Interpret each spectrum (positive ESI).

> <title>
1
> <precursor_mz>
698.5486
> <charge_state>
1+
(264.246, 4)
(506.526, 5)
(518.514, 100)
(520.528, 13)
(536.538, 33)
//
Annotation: Reads as inorganic or metal-containing ion. Confidence 0.65. Retention time: 51.5 min.

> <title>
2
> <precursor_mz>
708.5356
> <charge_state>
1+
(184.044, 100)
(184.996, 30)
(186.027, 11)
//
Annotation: Tentative composition C38H77NO8P+. What was isolated is the M+2 isotope of that ion. Confidence 0.59. Retention time: 51.6 min.

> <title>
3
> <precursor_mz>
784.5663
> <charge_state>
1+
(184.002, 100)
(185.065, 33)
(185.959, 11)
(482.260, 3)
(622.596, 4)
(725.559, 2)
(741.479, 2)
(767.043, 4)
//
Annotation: Tentative composition C44H81NO8P+. What was isolated is the M+2 isotope of that ion. Retention time: 52.4 min.

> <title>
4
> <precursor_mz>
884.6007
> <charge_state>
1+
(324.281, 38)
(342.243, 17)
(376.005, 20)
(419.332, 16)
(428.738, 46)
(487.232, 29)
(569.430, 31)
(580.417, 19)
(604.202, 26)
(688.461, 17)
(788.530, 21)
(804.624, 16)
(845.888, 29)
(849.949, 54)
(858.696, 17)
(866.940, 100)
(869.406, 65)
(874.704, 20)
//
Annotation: Tentative composition C46H88NNaO11P+. Another ion of the same compound would help confirm this. Retention time: 52.9 min.

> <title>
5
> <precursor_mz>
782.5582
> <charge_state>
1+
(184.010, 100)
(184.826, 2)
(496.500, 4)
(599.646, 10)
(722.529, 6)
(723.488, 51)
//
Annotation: Tentative composition C42H80NNaO8P+. What was isolated is the M+2 isotope of that ion. Retention time: 53.2 min.

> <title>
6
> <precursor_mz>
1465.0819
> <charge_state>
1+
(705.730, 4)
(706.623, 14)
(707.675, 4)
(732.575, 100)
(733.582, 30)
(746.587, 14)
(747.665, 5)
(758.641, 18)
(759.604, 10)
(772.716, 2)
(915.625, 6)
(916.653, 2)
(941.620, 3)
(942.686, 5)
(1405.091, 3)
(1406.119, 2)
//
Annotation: Tentative composition C82H152N3O14P2+. Another ion of the same compound would help confirm this. Much of the strong signal is not assigned to this ion. Retention time: 53.2 min.

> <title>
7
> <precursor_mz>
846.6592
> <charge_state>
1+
(184.044, 52)
(425.266, 3)
(464.528, 7)
(465.538, 4)
(492.491, 3)
(552.440, 3)
(562.119, 3)
(564.305, 4)
(639.572, 2)
(661.553, 9) [C45H73O3+]
(662.175, 3)
(663.521, 4)
(723.740, 3)
(749.791, 2)
(786.779, 7)
(787.588, 100) [C51H79O6+ loss of C3H9N]
(803.681, 4)
(827.873, 3)
//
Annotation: Tentative composition C54H88NO6+. Confidence 0.53. Retention time: 58.9 min.

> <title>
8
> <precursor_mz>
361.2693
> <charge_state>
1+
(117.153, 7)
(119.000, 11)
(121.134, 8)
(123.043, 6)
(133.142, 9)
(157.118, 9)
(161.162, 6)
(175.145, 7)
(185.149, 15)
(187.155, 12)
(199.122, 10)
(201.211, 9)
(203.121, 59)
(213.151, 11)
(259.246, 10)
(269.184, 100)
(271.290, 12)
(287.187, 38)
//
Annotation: Not annotated. Retention time: 63.8 min.

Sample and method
Source: Homo sapiens
Instrument: LTQ Orbitrap Velos
Material: cultured lung cells, lipid extract
Strain: Calu-3
Extract: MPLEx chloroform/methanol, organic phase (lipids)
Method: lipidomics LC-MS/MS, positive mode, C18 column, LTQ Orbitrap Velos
Treatment: mock infection
Time: 48 h
Title: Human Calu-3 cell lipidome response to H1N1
